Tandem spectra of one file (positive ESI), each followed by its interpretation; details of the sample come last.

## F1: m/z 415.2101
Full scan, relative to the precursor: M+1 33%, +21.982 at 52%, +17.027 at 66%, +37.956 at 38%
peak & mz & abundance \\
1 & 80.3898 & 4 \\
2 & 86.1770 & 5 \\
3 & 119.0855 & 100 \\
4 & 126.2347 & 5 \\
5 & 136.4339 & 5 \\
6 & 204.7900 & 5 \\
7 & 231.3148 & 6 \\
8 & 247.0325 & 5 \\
Ion formula probably C24H31O6+. RT 23.9 min. Collision energy 25.
Assigned peaks: 119.0855 C9H11+
Ranked candidates: 30% Schizandrin, COc1cc2c(c(OC)c1OC)-c1c(cc(OC)c(OC)c1OC)CC(C)(O)C(C)C2 as [M+H-H2O]+; 5% Dimethyldibenzylidene sorbitol, Cc1ccc(C2OC3COC(c4ccc(C)c(C)c4)OC3C(C(O)CO)O2)cc1C as [M+H]+; 3% CCc1ccc(C2OC3COC(c4ccc(CC)cc4)OC3C(C(O)CO)O2)cc1 as [M+H]+; 62% not listed

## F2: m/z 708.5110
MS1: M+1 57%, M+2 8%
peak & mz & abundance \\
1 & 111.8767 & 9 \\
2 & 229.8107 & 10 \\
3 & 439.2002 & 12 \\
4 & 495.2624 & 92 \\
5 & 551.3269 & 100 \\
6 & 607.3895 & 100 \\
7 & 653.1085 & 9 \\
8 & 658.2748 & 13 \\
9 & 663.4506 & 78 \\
Formula candidates: C37H76NO7P2+ (77% of fragment height). RT 23.5 min. Collision energy 25.

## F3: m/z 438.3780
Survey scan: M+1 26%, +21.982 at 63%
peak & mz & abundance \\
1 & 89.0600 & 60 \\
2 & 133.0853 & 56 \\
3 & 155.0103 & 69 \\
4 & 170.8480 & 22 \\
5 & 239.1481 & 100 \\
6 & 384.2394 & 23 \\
Composition C23H52NO6+; not identified further. A better scan would help confirm this. RT 23.4 min. Collision energy 25.

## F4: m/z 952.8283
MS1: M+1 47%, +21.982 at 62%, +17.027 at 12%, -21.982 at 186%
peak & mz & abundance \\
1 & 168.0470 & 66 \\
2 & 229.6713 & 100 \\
Ion formula probably C61H110NO6+. A better scan would help confirm this. RT 23.9 min. Collision energy 25.

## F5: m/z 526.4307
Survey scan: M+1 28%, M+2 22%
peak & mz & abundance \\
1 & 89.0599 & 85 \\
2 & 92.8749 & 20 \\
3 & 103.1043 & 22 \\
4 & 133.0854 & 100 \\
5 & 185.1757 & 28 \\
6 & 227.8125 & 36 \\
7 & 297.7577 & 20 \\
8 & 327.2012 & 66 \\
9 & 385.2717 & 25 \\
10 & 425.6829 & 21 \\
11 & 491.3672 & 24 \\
Ion formula probably C27H60NO8+. RT 23.8 min. Collision energy 25.
Assigned peaks: 327.2012 C14H31O8+
Ranked candidates for C27H56O8 [M+NH4]+: 11% CCCCCCCCCCCCCOCCOCCOCCOCCOCCOCCOCCO; 89% not listed

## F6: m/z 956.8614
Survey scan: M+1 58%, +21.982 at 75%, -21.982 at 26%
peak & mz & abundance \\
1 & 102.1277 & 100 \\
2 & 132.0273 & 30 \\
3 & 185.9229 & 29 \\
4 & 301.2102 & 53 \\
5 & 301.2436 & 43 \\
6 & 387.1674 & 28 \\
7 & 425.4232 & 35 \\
Ion formula probably C61H114NO6+. RT 23.4 min. Collision energy 25.

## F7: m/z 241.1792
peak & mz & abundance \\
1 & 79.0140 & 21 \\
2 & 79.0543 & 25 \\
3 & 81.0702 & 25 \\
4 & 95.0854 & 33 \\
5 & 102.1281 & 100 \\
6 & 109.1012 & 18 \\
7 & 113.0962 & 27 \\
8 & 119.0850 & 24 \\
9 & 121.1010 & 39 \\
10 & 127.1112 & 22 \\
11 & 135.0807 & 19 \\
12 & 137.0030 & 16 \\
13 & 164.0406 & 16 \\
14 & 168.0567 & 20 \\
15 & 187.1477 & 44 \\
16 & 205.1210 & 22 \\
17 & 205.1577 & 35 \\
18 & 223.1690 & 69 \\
Composition C14H25O3+; not identified further. The spectrum may be mixed. RT 23.7 min. Collision energy 25.
Assigned peaks: 223.1690 C14H23O2+ loss of H2O; 187.1477 C14H19+ loss of 3 H2O; 127.1112 C8H15O+; 121.1010 C9H13+; 119.0850 C9H11+; 113.0962 C7H13O+; 109.1012 C8H13+; 95.0854 C7H11+; 81.0702 C6H9+; 79.0543 C6H7+

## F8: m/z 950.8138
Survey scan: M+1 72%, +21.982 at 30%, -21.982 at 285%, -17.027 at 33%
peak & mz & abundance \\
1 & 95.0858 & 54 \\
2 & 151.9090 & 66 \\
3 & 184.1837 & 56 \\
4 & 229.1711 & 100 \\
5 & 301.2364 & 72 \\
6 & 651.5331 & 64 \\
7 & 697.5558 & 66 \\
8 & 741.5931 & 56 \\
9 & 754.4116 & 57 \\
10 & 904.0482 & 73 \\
Ion formula probably C61H108NO6+. RT 23.5 min. Collision energy 25.

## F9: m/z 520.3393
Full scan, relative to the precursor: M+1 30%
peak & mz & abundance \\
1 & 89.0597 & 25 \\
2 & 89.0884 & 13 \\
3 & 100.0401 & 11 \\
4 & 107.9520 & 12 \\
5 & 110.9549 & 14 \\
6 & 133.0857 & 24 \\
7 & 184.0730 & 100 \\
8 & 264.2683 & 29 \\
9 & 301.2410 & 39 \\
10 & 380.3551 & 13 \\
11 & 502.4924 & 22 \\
Tentatively the lipid LPC 18:2 (C26H50NO7P, [M+H]+). RT 23.4 min. Collision energy 25.
Assigned peaks: 264.2683 C18H34N+; 184.0730 C5H15NO4P+; 100.0401 C4H6NO2+

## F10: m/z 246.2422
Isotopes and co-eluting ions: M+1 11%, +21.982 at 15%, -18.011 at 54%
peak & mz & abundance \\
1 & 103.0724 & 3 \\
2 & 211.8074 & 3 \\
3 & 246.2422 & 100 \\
Composition C14H32NO2+; not identified further. A better scan would help confirm this. RT 23.7 min. Collision energy 25.

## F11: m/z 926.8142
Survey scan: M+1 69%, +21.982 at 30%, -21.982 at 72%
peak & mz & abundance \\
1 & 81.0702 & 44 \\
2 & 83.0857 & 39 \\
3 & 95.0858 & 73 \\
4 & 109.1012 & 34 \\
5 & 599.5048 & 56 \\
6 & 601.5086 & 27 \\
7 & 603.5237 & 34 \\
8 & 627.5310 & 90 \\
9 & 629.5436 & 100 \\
Composition C59H108NO6+; not identified further. Class: Glycerolipids. RT 23.6 min. Collision energy 25.
Assigned peaks: 603.5237 C38H69NO4+•; 601.5086 C38H67NO4+•; 599.5048 C39H67O4+; 109.1012 C8H13+; 95.0858 C7H11+; 83.0857 C6H11+; 81.0702 C6H9+

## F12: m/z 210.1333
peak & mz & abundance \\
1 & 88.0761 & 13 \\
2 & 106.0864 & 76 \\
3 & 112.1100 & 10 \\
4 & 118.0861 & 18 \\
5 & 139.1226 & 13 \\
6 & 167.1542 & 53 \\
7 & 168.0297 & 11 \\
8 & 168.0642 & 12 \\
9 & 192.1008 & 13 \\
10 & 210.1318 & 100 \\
Tentatively bis-tris, OCCN(CCO)C(CO)(CO)CO (C8H19NO5, [M+H]+). The spectrum may be mixed. RT 23.8 min. Collision energy 25.

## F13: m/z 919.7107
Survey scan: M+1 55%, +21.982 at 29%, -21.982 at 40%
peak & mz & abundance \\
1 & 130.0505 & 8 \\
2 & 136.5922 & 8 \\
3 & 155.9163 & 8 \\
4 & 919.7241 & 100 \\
Ion formula probably C55H101KNaO6+. This ion alone may not settle the call. RT 23.3 min. Collision energy 25.

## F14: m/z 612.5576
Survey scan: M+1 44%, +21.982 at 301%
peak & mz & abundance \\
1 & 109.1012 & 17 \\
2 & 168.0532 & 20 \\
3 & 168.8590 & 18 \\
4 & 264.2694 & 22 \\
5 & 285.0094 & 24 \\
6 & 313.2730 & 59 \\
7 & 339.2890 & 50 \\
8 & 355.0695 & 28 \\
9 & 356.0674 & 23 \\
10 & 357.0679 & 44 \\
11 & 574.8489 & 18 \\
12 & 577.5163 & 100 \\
Composition C37H74NO5+; not identified further. RT 23.4 min. Collision energy 25.

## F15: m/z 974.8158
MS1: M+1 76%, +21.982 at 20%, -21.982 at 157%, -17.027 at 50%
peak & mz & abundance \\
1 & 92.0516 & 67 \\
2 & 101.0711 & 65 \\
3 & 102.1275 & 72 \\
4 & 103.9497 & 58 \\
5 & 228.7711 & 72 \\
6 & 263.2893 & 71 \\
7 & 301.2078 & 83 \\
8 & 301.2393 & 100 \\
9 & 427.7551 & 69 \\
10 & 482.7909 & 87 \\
Ion formula probably C63H108NO6+. Some main peaks are unassigned, so the spectrum may be mixed. RT 23.5 min. Collision energy 25.

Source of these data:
Organism or sample type: Mus musculus
MS platform: Thermo Q Exactive Plus Orbitrap
Sample: treatment: 24 h fasting, no NAC; method: positive mode, reversed phase C18; genotype: wild type; material: liver; chromatography: Reversed phase; ACQUITY UPLC CSH C18 (100 x 2.1mm,1.7um)
Data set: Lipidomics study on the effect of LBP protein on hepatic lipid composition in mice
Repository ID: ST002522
